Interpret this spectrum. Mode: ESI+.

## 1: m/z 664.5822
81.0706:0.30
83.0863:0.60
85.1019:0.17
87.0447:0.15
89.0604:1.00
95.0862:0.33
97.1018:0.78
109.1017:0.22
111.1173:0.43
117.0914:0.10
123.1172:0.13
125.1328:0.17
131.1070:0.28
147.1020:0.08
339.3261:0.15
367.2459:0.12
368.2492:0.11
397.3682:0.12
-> By mass alone: 147.1020 C7H15O3+, 131.1070 C7H15O2+, 125.1328 C9H17+, 123.1172 C9H15+, 117.0914 C6H13O2+, 111.1173 C8H15+, 109.1017 C8H13+, 97.1018 C7H13+, 95.0862 C7H11+, 89.0604 C4H9O2+, 87.0447 C4H7O2+, 85.1019 C6H13+, 83.0863 C6H11+, 81.0706 C6H9+. Eluted at 691 s.

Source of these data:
Organism: Mus musculus
Mass spectrometer: Q Exactive
Study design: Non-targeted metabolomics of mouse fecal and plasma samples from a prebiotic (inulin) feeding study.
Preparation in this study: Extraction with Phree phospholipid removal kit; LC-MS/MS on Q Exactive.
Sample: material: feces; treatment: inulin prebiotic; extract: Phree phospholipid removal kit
Title: Plasma and Fecal Samples
Keywords: metabolomics, plasma
